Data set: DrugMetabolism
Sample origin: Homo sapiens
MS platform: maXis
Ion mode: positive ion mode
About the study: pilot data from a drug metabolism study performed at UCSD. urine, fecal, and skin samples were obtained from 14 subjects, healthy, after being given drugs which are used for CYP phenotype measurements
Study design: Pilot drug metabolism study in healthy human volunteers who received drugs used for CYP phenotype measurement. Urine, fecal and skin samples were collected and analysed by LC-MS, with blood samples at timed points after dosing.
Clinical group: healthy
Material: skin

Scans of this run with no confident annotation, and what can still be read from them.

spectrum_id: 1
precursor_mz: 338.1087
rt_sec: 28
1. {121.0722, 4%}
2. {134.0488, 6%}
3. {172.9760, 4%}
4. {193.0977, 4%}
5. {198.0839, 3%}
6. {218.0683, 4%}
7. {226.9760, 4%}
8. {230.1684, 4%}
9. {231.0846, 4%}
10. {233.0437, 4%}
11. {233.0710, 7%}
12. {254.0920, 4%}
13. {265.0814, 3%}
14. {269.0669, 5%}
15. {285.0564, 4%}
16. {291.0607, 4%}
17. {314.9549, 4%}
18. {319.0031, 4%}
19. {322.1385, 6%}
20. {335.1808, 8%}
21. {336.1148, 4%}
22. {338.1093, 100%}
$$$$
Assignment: Best ion formula, uncertain: C12H20NO10+. This ion alone may not settle the call.

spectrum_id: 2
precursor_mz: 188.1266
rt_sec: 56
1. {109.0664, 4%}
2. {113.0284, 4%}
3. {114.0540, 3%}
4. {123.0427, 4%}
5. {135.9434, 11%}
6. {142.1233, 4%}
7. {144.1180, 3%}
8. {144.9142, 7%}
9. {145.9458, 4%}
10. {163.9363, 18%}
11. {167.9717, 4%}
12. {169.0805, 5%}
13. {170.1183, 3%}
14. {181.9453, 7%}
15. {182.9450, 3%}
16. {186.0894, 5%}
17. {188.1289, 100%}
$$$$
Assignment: Not annotated.

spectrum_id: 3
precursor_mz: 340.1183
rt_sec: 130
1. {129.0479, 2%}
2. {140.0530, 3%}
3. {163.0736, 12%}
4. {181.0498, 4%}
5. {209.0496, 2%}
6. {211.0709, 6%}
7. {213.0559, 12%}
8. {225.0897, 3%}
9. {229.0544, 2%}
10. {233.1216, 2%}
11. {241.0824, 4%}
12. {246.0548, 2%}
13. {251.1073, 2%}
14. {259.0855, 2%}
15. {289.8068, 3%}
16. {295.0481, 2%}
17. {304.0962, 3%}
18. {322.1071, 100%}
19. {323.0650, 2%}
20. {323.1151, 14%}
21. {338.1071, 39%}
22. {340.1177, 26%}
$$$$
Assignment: Best ion formula, uncertain: C19H18NO5+.
Peak assignments: 340.1177 C19H18NO5+ (precursor); 322.1071 C19H16NO4+; 163.0736 C10H11O2+

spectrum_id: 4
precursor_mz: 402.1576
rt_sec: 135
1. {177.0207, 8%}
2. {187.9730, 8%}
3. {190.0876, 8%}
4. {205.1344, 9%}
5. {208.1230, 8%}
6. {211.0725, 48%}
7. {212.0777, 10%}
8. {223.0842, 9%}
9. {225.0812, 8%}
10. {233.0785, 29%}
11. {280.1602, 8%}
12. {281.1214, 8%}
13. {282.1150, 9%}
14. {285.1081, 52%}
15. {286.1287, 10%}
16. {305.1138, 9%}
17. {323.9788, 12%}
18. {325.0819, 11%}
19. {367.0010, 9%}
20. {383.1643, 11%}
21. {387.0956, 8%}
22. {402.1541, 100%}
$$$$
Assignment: Tentative formulas, best first: C20H25N3O4P+, score 0.17.

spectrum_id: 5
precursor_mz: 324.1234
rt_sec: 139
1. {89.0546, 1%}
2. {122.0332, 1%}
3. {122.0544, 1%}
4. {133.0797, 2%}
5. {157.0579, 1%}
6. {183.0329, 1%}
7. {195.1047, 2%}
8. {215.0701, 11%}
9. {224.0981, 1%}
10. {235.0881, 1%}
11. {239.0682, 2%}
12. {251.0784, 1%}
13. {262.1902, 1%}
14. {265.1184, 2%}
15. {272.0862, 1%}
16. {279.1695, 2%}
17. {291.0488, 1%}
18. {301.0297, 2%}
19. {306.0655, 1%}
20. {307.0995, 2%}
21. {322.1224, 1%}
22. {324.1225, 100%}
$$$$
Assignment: Best ion formula, uncertain: C19H18NO4+. A better scan would help confirm this.
Peak assignments: 324.1225 C19H18NO4+ (precursor); 265.1184 C18H17O2+; 239.0682 C15H11O3+; 215.0701 C13H11O3+

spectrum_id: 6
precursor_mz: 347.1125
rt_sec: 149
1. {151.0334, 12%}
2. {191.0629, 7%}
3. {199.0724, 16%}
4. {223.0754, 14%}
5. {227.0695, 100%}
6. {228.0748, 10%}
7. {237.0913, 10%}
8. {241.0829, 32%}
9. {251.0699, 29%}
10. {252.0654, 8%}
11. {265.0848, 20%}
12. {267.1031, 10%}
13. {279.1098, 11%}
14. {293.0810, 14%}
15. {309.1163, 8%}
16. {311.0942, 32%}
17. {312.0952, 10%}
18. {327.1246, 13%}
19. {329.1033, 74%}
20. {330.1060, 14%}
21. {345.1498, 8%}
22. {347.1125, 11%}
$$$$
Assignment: Ion C18H19O7+, likely [M+H]+ of C18H18O7; structure open.
Peak assignments: 347.1125 C18H19O7+ (precursor); 329.1033 C18H17O6+; 293.0810 C18H13O4+; 267.1031 C17H15O3+; 265.0848 C17H13O3+; 251.0699 C16H11O3+; 241.0829 C15H13O3+; 237.0913 C16H13O2+; 227.0695 C14H11O3+; 223.0754 C15H11O2+; 199.0724 C13H11O2+
Structure candidates for C18H18O7 [M+H]+, most likely first: CCCC1OC(CC(=O)O)CC23OC12C(=O)c1c(O)cccc1C3=O (16%); O=C(O)CCCC1=C(CCCC(=O)O)C(=O)c2c(O)cccc2C1=O (4%); CCCC1OC2CC(=O)OC2C2C(=O)c3cccc(O)c3C(=O)C12O (in silico) (3%); something else (77%)

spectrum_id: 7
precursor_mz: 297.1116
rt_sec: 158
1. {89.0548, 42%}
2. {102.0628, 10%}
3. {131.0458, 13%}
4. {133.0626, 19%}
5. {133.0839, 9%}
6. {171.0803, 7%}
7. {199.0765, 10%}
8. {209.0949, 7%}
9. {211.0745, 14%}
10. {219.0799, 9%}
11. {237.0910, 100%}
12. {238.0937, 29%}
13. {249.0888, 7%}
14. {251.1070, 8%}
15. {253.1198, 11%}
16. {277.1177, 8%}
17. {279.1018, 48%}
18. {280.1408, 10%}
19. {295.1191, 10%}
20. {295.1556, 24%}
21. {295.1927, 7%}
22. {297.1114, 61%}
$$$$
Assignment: Best ion formula, uncertain: C18H17O4+.
Peak assignments: 297.1114 C18H17O4+ (precursor); 279.1018 C18H15O3+; 253.1198 C17H17O2+; 251.1070 C17H15O2+; 249.0888 C17H13O2+; 237.0910 C16H13O2+; 219.0799 C16H11O+; 211.0745 C14H11O2+; 209.0949 C15H13O+; 199.0765 C13H11O2+; 171.0803 C12H11O+; 133.0626 C9H9O+

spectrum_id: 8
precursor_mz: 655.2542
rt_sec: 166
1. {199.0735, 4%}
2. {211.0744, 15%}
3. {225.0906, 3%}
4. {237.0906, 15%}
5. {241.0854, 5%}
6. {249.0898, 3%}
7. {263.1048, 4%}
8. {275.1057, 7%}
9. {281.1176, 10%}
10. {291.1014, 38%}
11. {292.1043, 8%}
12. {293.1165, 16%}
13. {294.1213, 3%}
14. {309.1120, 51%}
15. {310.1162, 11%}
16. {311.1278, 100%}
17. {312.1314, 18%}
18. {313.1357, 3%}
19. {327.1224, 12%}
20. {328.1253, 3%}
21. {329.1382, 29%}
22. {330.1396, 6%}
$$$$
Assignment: Best ion formula, uncertain: C38H39O10+.
Peak assignments: 329.1382 C19H21O5+; 327.1224 C19H19O5+; 311.1278 C19H19O4+; 309.1120 C19H17O4+; 293.1165 C19H17O3+; 291.1014 C19H15O3+; 281.1176 C18H17O3+; 275.1057 C19H15O2+; 241.0854 C15H13O3+; 237.0906 C16H13O2+; 211.0744 C14H11O2+; 199.0735 C13H11O2+

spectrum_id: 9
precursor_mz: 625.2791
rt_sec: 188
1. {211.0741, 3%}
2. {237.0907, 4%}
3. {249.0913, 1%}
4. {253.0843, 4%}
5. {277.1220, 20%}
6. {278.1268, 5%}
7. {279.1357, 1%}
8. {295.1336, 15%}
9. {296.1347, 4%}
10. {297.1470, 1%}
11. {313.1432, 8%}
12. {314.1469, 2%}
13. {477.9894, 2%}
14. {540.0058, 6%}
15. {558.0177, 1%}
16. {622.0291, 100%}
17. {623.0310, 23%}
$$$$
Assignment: Composition C38H41O8+; not identified further. A better scan would help confirm this. Some main peaks are unassigned, so the spectrum may be mixed.

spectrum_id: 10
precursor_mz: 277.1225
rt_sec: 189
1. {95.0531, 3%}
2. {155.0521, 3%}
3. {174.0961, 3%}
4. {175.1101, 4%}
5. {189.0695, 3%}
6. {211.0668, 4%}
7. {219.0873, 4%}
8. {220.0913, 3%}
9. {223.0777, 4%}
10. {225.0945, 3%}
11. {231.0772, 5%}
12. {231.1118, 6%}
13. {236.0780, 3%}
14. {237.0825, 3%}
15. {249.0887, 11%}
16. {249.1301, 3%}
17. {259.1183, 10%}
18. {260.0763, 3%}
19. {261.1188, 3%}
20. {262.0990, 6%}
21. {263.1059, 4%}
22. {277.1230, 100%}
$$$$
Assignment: Composition C19H17O2+; not identified further. A better scan would help confirm this.

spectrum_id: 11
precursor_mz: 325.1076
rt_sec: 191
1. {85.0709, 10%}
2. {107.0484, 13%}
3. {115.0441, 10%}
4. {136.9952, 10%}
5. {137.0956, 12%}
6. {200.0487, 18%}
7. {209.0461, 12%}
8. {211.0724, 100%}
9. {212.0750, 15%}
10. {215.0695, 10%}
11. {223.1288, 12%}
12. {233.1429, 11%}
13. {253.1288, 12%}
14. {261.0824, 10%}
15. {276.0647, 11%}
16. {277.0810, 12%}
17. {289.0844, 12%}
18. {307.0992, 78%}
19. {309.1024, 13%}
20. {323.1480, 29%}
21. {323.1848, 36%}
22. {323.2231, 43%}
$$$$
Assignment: Best ion formula, uncertain: C19H17O5+.

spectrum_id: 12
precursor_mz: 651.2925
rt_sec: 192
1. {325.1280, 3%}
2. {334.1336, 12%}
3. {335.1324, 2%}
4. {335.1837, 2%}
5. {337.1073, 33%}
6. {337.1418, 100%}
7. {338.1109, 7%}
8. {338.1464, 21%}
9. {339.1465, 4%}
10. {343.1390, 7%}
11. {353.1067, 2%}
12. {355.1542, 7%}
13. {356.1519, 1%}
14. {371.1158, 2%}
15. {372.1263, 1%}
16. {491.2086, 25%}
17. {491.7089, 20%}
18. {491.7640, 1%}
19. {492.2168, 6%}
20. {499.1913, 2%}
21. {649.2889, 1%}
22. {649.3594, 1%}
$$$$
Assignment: Best ion formula, uncertain: C38H44NaO8+.
Peak assignments: 491.2086 C29H31O7+; 355.1542 C21H23O5+; 343.1390 C16H23O8+; 337.1073 C20H17O5+

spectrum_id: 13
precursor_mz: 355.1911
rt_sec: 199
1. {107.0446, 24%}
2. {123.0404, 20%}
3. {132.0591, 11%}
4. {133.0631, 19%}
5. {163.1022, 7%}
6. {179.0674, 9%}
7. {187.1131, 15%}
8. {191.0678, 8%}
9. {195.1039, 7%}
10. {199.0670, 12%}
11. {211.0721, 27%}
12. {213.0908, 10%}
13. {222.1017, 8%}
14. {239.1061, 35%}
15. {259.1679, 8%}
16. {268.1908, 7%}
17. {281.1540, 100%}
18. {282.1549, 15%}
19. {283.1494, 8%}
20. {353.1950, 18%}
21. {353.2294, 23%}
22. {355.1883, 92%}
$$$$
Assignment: Best ion formula, uncertain: C22H27O4+.

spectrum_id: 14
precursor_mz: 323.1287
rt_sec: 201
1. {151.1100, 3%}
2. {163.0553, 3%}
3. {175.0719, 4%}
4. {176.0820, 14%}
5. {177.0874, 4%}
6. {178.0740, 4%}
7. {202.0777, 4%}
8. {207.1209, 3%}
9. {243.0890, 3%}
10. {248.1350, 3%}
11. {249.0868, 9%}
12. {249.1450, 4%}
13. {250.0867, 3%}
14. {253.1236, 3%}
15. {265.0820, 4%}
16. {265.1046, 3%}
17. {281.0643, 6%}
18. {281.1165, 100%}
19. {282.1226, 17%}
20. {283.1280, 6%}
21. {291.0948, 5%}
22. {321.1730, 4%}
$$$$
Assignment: Ion C20H19O4+, likely [M+H]+ of C20H18O4; structure open. A better scan would help confirm this.
Peak assignments: 281.1165 C18H17O3+; 265.0820 C17H13O3+
Structure candidates for C20H18O4 [M+H]+, most likely first: (6-ethyl-2-methyl-4-oxo-3-phenylchromen-7-yl) acetate, CCc1cc2c(=O)c(-c3ccccc3)c(C)oc2cc1OC(C)=O (11%); something else (89%)

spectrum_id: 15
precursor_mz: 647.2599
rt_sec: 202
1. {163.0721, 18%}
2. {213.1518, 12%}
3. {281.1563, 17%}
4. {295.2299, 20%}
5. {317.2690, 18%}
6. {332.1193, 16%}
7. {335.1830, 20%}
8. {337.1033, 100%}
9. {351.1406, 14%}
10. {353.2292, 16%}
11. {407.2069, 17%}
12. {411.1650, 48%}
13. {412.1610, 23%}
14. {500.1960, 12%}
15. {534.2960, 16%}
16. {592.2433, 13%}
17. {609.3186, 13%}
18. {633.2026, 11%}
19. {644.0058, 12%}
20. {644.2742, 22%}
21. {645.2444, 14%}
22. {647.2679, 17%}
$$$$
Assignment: Best ion formula, uncertain: C38H40NaO8+. A better scan would help confirm this.
Peak assignments: 407.2069 C22H31O7+; 281.1563 C12H25O7+; 163.0721 C8H12NaO2+

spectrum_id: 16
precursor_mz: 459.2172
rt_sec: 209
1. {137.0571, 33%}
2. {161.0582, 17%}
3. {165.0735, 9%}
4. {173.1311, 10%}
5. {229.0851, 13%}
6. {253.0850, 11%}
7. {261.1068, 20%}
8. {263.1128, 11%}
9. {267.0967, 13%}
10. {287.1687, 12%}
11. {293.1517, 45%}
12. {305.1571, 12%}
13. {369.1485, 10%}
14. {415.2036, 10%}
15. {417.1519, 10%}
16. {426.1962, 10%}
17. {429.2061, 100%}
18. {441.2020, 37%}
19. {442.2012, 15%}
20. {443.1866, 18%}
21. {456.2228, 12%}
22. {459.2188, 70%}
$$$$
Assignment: Losses from the precursor: H2O to 441.2020, CH2O to 429.2061.

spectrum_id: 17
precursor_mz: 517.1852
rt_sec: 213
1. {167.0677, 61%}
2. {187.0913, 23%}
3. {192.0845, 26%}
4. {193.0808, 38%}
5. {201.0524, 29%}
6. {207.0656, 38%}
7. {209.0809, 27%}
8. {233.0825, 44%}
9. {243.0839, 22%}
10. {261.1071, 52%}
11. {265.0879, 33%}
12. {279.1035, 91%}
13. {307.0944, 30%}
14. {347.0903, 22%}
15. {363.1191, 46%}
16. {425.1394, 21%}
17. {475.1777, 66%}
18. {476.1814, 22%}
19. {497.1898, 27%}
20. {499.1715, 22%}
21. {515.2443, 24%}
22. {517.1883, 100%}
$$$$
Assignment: Losses from the precursor: H2O to 499.1715, C12H20O10 to 193.0808.

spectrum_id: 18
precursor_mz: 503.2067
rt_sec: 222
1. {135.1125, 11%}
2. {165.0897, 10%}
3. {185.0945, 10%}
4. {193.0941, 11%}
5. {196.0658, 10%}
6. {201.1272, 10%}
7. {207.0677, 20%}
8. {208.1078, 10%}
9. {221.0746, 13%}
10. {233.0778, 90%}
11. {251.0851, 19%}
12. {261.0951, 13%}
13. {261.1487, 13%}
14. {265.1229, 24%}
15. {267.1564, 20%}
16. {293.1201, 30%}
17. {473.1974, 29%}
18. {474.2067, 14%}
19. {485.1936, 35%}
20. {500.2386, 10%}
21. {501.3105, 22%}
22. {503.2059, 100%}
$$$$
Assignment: Losses from the precursor: H2O to 485.1936, CH2O to 473.1974.

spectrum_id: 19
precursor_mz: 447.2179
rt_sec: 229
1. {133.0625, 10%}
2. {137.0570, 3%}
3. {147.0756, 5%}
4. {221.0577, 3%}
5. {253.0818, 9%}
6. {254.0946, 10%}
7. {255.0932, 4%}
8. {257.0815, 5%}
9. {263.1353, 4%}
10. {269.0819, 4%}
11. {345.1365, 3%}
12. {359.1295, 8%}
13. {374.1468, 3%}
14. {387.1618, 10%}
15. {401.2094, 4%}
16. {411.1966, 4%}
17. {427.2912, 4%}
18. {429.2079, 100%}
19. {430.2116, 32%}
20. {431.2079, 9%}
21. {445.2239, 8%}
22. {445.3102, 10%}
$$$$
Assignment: Losses from the precursor: H2O to 429.2079.

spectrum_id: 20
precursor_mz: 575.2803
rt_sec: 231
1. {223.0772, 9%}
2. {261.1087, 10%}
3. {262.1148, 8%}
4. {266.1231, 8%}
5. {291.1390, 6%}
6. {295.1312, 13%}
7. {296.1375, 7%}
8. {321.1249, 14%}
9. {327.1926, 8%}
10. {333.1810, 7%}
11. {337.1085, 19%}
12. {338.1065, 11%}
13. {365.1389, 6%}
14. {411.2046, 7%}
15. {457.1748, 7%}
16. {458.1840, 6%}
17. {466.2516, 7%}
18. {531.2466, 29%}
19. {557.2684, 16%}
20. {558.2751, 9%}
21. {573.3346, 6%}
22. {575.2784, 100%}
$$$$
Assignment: Losses from the precursor: H2O to 557.2684. Tentative formulas, best first: C26H43N2O12+, score 0.19.

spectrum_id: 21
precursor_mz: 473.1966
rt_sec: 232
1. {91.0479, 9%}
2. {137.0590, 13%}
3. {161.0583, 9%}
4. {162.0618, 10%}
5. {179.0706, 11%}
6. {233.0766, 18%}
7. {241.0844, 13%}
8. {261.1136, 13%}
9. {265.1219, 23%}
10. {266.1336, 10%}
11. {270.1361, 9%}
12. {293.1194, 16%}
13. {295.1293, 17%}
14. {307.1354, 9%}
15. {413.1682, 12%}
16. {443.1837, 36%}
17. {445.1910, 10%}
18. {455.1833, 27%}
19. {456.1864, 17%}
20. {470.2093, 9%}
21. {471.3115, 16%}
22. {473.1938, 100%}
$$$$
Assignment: Losses from the precursor: H2O to 455.1833, CH2O to 443.1837.

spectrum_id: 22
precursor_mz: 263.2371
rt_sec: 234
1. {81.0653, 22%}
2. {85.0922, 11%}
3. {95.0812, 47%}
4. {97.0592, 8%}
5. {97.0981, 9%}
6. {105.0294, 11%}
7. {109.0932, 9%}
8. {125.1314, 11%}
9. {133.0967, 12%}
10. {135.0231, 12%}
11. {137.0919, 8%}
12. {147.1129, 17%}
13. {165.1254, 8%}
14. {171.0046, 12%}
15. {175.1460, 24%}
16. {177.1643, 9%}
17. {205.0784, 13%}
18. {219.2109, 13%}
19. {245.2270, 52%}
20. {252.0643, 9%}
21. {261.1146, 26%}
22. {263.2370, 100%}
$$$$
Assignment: Composition C18H31O+; not identified further.
